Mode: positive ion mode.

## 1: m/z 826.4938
  141.0999 7.0 = C5H14N2NaO+
  159.1184 9.2
  297.2264 10.8
  355.2856 6.0
  479.2558 8.1
  491.1666 5.9
  686.3502 6.1 = C33H51N4NaO10+•
  707.4391 7.0
  765.5081 6.8
  805.5030 8.4
  807.5131 6.4
  808.4811 5.9 = C42H67N5NaO9+ (loss of H2O)
  824.5081 8.1
  826.4930 100.0 = C42H69N5NaO10+ precursor
Best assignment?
C42H69N5NaO10+; most likely C42H69N5O10 as [M+Na]+. No structure assigned. Another ion of the same compound would help confirm this. RT = 6.5 min

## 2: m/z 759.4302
  135.0780 1.9 = C7H12NaO+
  268.0941 5.4
  274.1373 3.8 = C9H21N3NaO5+
  286.1068 1.9 = C16H16NO4+
  383.2249 2.2
  479.2658 2.0
  538.2456 2.2 = C30H36NO8+
  632.3267 2.9 = C34H47N3NaO7+ (loss of C7H13NO)
  646.3450 29.0
  647.3475 14.0
  648.3574 2.2 = C35H51N3NaO7+ (loss of C6H9NO)
  738.4537 3.6
  739.4609 3.7
  759.4301 100.0 = C41H60N4NaO8+ precursor
Best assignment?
[M+Na]+ of C41H60N4O8; a weak lead is hantupeptin A, C#CCCCC1OC(=O)C(C(C)C)N(C)C(=O)C2CCCN2C(=O)C(Cc2ccccc2)OC(=O)C(C(C)CC)N(C)C(=O)C(C(C)C)NC(=O)C1C or something close to it. Class: Peptidomimetics. RT = 6.5 min.
Possible structures for C41H60N4O8 [M+Na]+ (probability): hantupeptin A, C#CCCCC1OC(=O)C(C(C)C)N(C)C(=O)C2CCCN2C(=O)C(Cc2ccccc2)OC(=O)C(C(C)CC)N(C)C(=O)C(C(C)C)NC(=O)C1C (0.35) | Tiahuramide A, C#CCCCC1OC(=O)C(C(C)CC)N(C)C(=O)C2CCCN2C(=O)C(Cc2ccccc2)OC(=O)C(C(C)C)N(C)C(=O)C(C(C)C)N=C(O)C1C (0.08) | none of these (0.57)

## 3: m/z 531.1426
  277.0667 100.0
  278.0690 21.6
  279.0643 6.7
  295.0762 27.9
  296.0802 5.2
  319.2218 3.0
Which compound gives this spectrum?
[2M+Na]+ of C16H14OS, probably 2-Isopropylthioxanthone, CC(C)c1ccc2sc3ccccc3c(=O)c2c1. Another ion of the same compound would help confirm this. RT = 6.5 min

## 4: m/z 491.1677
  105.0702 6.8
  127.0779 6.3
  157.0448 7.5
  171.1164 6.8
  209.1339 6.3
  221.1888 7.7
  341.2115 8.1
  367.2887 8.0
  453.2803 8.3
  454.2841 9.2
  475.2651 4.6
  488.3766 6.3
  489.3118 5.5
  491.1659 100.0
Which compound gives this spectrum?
Best ion formula, uncertain: C26H28NaO8+. Another ion of the same compound would help confirm this. RT = 6.6 min

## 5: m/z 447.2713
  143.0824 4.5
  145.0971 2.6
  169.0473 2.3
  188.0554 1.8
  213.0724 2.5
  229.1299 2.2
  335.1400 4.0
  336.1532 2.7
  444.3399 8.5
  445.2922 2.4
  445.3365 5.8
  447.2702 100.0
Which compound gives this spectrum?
Best ion formula, uncertain: C24H40NaO6+. RT = 6.8 min

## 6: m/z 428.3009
  121.0641 10.2 = C8H9O+
  165.0909 13.1 = C10H13O2+
  209.1154 6.6
  233.1888 6.4 = C16H25O+ (loss of C7H17NO5)
  271.1537 100.0 = C14H23O5+ (loss of C9H19NO)
  272.1570 14.8
  277.2172 8.0 = C18H29O2+ (loss of C5H13NO4)
  299.1478 40.7 = C15H23O6+ (loss of C8H19N)
  309.2432 7.6 = C19H33O3+ (loss of C4H9NO3)
  324.3242 11.4
  383.2841 7.6
  393.2617 8.0 = C23H37O5+ (loss of H2O + NH3)
  412.2733 5.5
  428.2994 52.7 = C23H42NO6+ precursor
Which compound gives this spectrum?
C23H42NO6+; most likely C23H38O6 as [M+NH4]+. No structure assigned. RT = 6.8 min.
Possible structures for C23H38O6 [M+NH4]+ (probability): CC(C)(C)CC(C)(C)c1ccc(OCCOCCOCCOCCOC=O)cc1 (in silico) (0.19) | none of these (0.81)

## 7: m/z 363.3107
  107.0724 3.4
  133.0859 19.4
  151.0969 11.2 = C6H15O4+
  177.1113 7.0
  178.1152 3.9
  195.1225 100.0 = C8H19O5+ (loss of C12H24)
  196.1260 8.0
  361.2338 4.8
What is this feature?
[M+H]+ of C20H42O5; a weak lead is 3,6,9,12-Tetraoxatetracosan-1-ol, CCCCCCCCCCCCOCCOCCOCCOCCO or something close to it. Class: Organooxygen compounds. RT = 6.5 min.
Possible structures for C20H42O5 [M+H]+ (probability): 3,6,9,12-Tetraoxatetracosan-1-ol, CCCCCCCCCCCCOCCOCCOCCOCCO (0.56) | 2-[2-[2-[2-(3-methylundecoxy)ethoxy]ethoxy]ethoxy]ethanol, CCCCCCCCC(C)CCOCCOCCOCCOCCO (0.04) | 2-[2-[2-[2-(5-methylundecoxy)ethoxy]ethoxy]ethoxy]ethanol, CCCCCCC(C)CCCCOCCOCCOCCOCCO (0.04) | none of these (0.36)

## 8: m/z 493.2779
  109.0635 2.2
  157.0462 5.7 = C5H10NaO4+
  221.1882 5.1 = C13H26NaO+
  254.0771 4.2
  341.2086 18.7
  342.2119 4.2
  393.1877 4.4 = C19H30NaO7+ (loss of C6H12O)
  394.1940 1.6
  475.2668 15.4 = C25H40NaO7+ (loss of H2O)
  476.2718 2.4
  477.2691 1.4
  491.2983 32.5
  491.4042 1.5
  493.2768 100.0 = C25H42NaO8+ precursor
What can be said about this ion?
C25H42NaO8+; most likely C25H42O8 as [M+Na]+. No structure assigned. RT = 6.9 min.
Possible structures for C25H42O8 [M+Na]+ (probability): CCCCCC(O)C=CC1C(=O)CC(O)C1CCCCCCC(=O)OC(CO)COC(C)=O (0.15) | CCCCCC(O)C=CC1C(=O)CC(O)C1CCCCCCC(=O)OCC(CO)OC(C)=O (0.13) | CCCCCC(O)C=CC1C(=O)CC(O)C1CCCCCCC(=O)OCC(O)COC(C)=O (0.10) | none of these (0.62)

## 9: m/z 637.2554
  186.0949 12.2 = C9H16NOS+
  195.0043 9.2
  212.0316 34.2 = C8H10N3S2+
  325.1152 40.9
  326.1182 12.4
  352.0593 21.1 = C15H18N3OS3+
  371.1194 31.9
  372.1211 9.4
  465.1433 23.8 = C21H29N4O2S3+ (loss of C9H16O3)
  493.1377 16.4 = C22H29N4O3S3+ (loss of C8H16O2)
  511.1496 76.5 = C22H31N4O4S3+ (loss of C8H14O)
  512.1520 14.7
  513.1480 14.9 = C27H31NO3S3+•
  637.2554 100.0 = C30H45N4O5S3+ precursor
Best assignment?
C30H45N4O5S3+; most likely C30H44N4O5S3 as [M+H]+. No structure assigned. RT = 6.8 min

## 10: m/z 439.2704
  109.0646 4.0 = C7H9O+
  111.0808 3.2
  123.0806 16.1 = C8H11O+
  139.0752 4.9 = C8H11O2+
  179.1426 4.5 = C12H19O+
  207.1748 4.0
  221.1912 100.0 = C15H25O+
  222.1937 15.2
  277.2151 3.4
  319.2272 9.4 = C20H31O3+ (loss of C4H8O4)
  439.2693 17.7 = C24H39O7+ precursor
What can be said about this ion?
Best ion formula, uncertain: C24H39O7+. RT = 6.6 min

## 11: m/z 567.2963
  421.2376 16.1
  422.2421 7.1
  465.2299 3.0 = C29H29N4O2+ (loss of C5H10O2)
  466.2342 3.0 = C31H32NO3+ (loss of C3H7N3O)
  476.2590 3.0 = C33H34NO2+ (loss of CH5N3O2)
  479.2418 6.3 = C30H31N4O2+ (loss of C4H8O2)
  480.2520 4.0 = C32H34NO3+ (loss of C2H5N3O)
  481.2505 2.3
  493.2515 2.3 = C32H33N2O3+ (loss of C2H6N2O)
  494.2686 9.4 = C33H36NO3+ (loss of CH3N3O)
  495.2683 3.3
  553.4302 6.7
  565.3310 3.9
  567.2966 100.0 = C34H39N4O4+ precursor
Best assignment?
C34H39N4O4+; most likely C34H38N4O4 as [M+H]+. No structure assigned. Class: Tetrapyrroles and derivatives. RT = 6.7 min

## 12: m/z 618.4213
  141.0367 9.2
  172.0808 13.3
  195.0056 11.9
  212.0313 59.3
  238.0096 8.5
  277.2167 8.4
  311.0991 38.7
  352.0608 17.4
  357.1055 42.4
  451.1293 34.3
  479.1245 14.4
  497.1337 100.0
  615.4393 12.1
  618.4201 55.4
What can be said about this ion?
Best ion formula, uncertain: C32H60NO10+. A better scan would help confirm this. Some main peaks are unassigned, so the spectrum may be mixed. RT = 6.4 min

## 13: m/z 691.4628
  149.0966 7.1 = C10H13O+
  152.1045 6.9 = C7H12N4+•
  159.1142 7.2
  170.1178 12.0 = C9H16NO2+
  180.1019 11.0 = C10H14NO2+
  198.1111 11.4
  209.1348 7.0
  214.1446 17.9 = C11H20NO3+
  222.1845 10.8 = C14H24NO+
  283.1994 19.8
  311.1982 12.4 = C16H27N2O4+
  381.2760 7.7
  442.2901 12.3 = C22H40N3O6+
  691.4631 100.0 = C37H63N4O8+ precursor
Which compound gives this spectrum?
Best ion formula, uncertain: C37H63N4O8+. RT = 6.7 min.
Possible structures for C37H62N4O8 [M+H]+ (probability): Veraguamide G, C=CCCCC1OC(=O)C(C(C)C)N(C)C(=O)C2CCCN2C(=O)C(C(C)CC)OC(=O)C(C(C)C)N(C)C(=O)C(C(C)C)N=C(O)C1C (0.14) | none of these (0.86)

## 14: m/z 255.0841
  184.0346 11.5 = C12H8S+•
  213.0372 85.2 = C13H9OS+ (loss of C3H6)
  214.0398 10.7
  215.0347 3.0
  255.0846 100.0 = C16H15OS+ precursor
What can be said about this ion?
[M+H]+ of C16H14OS, probably 2-Isopropylthioxanthone, CC(C)c1ccc2sc3ccccc3c(=O)c2c1. Class: Benzothiophenes. RT = 6.5 min.
Possible structures for C16H14OS [M+H]+ (probability): 2-Isopropylthioxanthone, CC(C)c1ccc2sc3ccccc3c(=O)c2c1 (0.80) | none of these (0.20)

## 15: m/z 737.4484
  100.1121 18.7 = C6H14N+
  135.0809 6.9 = C9H11O+
  206.1567 6.9
  218.1175 13.9 = C13H16NO2+
  219.1202 6.9
  228.1016 14.0 = C14H14NO2+
  246.1095 11.8
  255.0835 8.6 = C7H15N2O8+
  276.1602 9.9 = C16H22NO3+
  345.2164 14.3 = C20H29N2O3+
  347.2227 7.4
  359.1986 7.1
  504.3087 6.4
  737.4489 100.0 = C41H61N4O8+ precursor
Identity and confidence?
C41H61N4O8+; most likely C41H60N4O8 as [M+H]+. No structure assigned. Class: Peptidomimetics. RT = 6.5 min.
Possible structures for C41H60N4O8 [M+H]+ (probability): hantupeptin A, C#CCCCC1OC(=O)C(C(C)C)N(C)C(=O)C2CCCN2C(=O)C(Cc2ccccc2)OC(=O)C(C(C)CC)N(C)C(=O)C(C(C)C)NC(=O)C1C (0.38) | Tiahuramide A, C#CCCCC1OC(=O)C(C(C)CC)N(C)C(=O)C2CCCN2C(=O)C(Cc2ccccc2)OC(=O)C(C(C)C)N(C)C(=O)C(C(C)C)N=C(O)C1C (0.08) | none of these (0.54)

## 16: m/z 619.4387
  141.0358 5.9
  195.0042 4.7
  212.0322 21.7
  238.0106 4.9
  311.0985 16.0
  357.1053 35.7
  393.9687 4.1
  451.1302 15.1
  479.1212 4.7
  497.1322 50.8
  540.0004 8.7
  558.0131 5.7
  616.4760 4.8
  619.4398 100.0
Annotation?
The ion is C31H64NaO10+. Another ion of the same compound would help confirm this. RT = 6.7 min

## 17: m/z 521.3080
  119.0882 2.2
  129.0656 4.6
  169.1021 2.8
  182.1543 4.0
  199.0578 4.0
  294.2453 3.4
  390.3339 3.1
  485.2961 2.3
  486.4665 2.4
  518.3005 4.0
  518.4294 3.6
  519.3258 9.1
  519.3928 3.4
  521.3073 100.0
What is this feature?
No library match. No confident formula. Small ions: 169.1021 C13H13+, 129.0656 C5H9N2O2+. RT = 6.7 min

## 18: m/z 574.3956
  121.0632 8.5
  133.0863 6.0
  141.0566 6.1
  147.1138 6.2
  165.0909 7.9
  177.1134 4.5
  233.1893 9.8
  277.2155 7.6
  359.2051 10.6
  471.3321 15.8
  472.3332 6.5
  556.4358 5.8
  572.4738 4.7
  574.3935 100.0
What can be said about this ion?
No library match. No confident formula. Small ions: 133.0863 C6H13O3+. Commonly read as 133.0863 (polyethylene glycol unit), though other structures fit. RT = 6.5 min

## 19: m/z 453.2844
  123.0792 10.8
  129.0599 5.9
  135.1151 4.8
  137.0939 5.6
  139.0762 7.2 = C8H11O2+
  161.1300 6.7
  179.1402 6.1
  221.1895 100.0 = C15H25O+
  222.1942 26.2
  268.1323 5.1
  299.2039 5.0
  319.2290 13.4
  435.2817 5.8
  453.2838 9.0 = C25H41O7+ precursor
What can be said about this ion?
Best ion formula, uncertain: C25H41O7+. A better scan would help confirm this. RT = 6.6 min

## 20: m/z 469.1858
  149.0234 90.3 = C8H5O3+
  150.0274 9.5
  199.0735 9.0
  217.0850 11.0 = C13H13O3+
  235.0968 77.5 = C13H15O4+
  236.0992 14.9
  297.0394 11.1 = C16H9O6+ (loss of C10H20O2)
  303.1586 6.7 = C18H23O4+ (loss of C8H6O4)
  383.1129 15.9 = C21H19O7+ (loss of C5H10O)
  385.1268 5.4 = C21H21O7+ (loss of C5H8O)
  401.1230 100.0 = C21H21O8+ (loss of C5H8)
  402.1272 26.5
  403.1305 6.7
  469.1859 34.6 = C26H29O8+ precursor
Annotation?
Best ion formula, uncertain: C26H29O8+. RT = 6.5 min

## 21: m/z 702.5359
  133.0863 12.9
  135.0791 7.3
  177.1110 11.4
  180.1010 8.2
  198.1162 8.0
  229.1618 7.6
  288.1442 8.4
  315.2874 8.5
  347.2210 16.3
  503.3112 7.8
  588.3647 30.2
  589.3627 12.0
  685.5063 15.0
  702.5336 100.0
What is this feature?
Best ion formula, uncertain: C35H76NO12+. RT = 6.7 min

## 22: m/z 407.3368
  105.0712 5.1
  123.0791 3.6
  133.0618 5.7
  133.0856 24.6
  134.0878 5.4
  151.0754 7.5 = C9H11O2+
  151.0959 6.9 = C6H15O4+
  177.1093 8.9
  178.1168 5.2
  179.1082 3.5
  195.1193 9.9
  239.1491 100.0 = C10H23O6+ (loss of C12H24)
  240.1536 12.7
  405.2596 26.2
What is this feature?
Best ion formula, uncertain: C22H47O6+. Another ion of the same compound would help confirm this. RT = 6.5 min

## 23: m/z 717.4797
  100.1112 10.7 = C6H14N+
  119.0902 10.7
  184.1335 11.0 = C10H18NO2+
  194.1177 23.3 = C11H16NO2+
  242.1740 38.8 = C13H24NO3+
  325.2107 20.3 = C17H29N2O4+
  470.3203 20.4 = C24H44N3O6+
  600.3571 11.2
  713.4413 13.9
  714.4036 33.3
  714.4446 18.9
  715.3987 28.8
  715.4962 12.6
  717.4792 100.0 = C39H65N4O8+ precursor
Identity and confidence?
C39H65N4O8+; most likely C39H64N4O8 as [M+H]+. No structure assigned. RT = 6.8 min.
Possible structures for C39H64N4O8 [M+H]+ (probability): Veraguamide E, C#CCCCC1OC(=O)C(C(C)C)N(C)C(=O)C2CCCN2C(=O)C(C(C)CC)OC(=O)C(C(C)CC)N(C)C(=O)C(C(C)CC)NC(=O)C1C (0.29) | C#CCCCC1OC(=O)C(C(C)CC)N(C)C(=O)C2CCCN2C(=O)C(C(C)CC)OC(=O)C(C(C)CC)N(C)C(=O)C(C(C)C)NC(=O)C1C (0.10) | none of these (0.61)

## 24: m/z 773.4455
  120.0797 9.2 = C8H10N+
  122.0972 12.2 = C8H12N+
  182.1185 7.9 = C10H16NO2+
  269.1656 14.0 = C17H21N2O+
  297.1583 16.1
  298.1651 7.6 = C15H24NO5+
  403.2446 8.6
  446.2418 10.6
  478.2708 7.6
  493.2794 11.2
  593.3065 8.7
  646.3443 46.4
  647.3481 19.3
  773.4458 100.0
Identity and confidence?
C42H62N4NaO8+; most likely C42H62N4O8 as [M+Na]+. No structure assigned. A better scan would help confirm this. RT = 6.9 min.
Possible structures for C42H62N4O8 [M+Na]+ (probability): C#CCCCC1OC(=O)C(C(C)CC)N(C)C(=O)C2CCCN2C(=O)C(Cc2ccccc2)OC(=O)C(C(C)CC)N(C)C(=O)C(C(C)C)NC(=O)C1C (in silico) (0.18) | none of these (0.82)

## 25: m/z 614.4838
  133.0866 13.3 = C6H13O3+
  177.1133 7.2
  271.2625 6.4 = C17H35O2+
  309.1915 7.2 = C14H29O7+
  315.2860 14.3
  347.2175 7.0
  348.2163 6.7
  415.2524 13.1 = C18H39O10+ (loss of C13H29N)
  597.4565 40.2 = C31H65O10+ (loss of NH3)
  598.4574 8.3
  611.3712 6.0
  612.3454 7.0
  612.4324 6.2
  614.4835 100.0 = C31H68NO10+ precursor
Which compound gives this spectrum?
C31H68NO10+; most likely C31H64O10 as [M+NH4]+. No structure assigned. Class: Organooxygen compounds. A better scan would help confirm this. RT = 6.7 min.
Possible structures for C31H64O10 [M+NH4]+ (probability): CCCCCCCCCCCCCOCCOCCOCCOCCOCCOCCOCCOCCOCCO (0.30) | CC(C)CCCCCCCCCCOCCOCCOCCOCCOCCOCCOCCOCCOCCO (0.06) | CCCCCCCCCCC(C)COCCOCCOCCOCCOCCOCCOCCOCCOCCO (0.04) | none of these (0.60)

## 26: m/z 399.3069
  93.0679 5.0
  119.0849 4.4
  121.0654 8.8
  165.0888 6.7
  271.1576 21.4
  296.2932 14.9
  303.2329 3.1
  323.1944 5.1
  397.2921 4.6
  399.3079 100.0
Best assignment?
The ion is C21H44NaO5+. Another ion of the same compound would help confirm this. RT = 6.7 min

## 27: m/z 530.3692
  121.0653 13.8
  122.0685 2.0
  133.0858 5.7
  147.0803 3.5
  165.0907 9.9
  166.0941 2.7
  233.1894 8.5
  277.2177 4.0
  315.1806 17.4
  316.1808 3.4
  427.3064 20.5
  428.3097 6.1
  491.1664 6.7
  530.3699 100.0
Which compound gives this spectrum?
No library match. No confident formula. Small ions: 121.0653 C8H9O+. RT = 6.6 min

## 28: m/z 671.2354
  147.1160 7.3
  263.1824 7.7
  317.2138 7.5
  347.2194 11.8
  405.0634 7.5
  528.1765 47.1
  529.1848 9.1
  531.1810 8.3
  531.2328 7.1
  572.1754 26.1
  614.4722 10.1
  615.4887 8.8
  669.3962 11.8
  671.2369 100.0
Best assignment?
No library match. No confident formula. RT = 7.0 min

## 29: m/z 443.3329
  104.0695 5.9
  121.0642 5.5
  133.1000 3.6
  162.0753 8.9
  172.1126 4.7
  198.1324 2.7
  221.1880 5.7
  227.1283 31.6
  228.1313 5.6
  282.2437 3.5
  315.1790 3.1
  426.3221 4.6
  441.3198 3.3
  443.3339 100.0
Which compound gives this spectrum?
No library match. No confident formula. Small ions: 172.1126 C12H14N+, 104.0695 C4H10NO2+. RT = 6.8 min

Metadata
Organism or sample type: Cyanobacteria
Mass spectrometer: maXis
Data set: Cyanobacteria Plate 32 33 34
Tags: cyanobacterial extracts
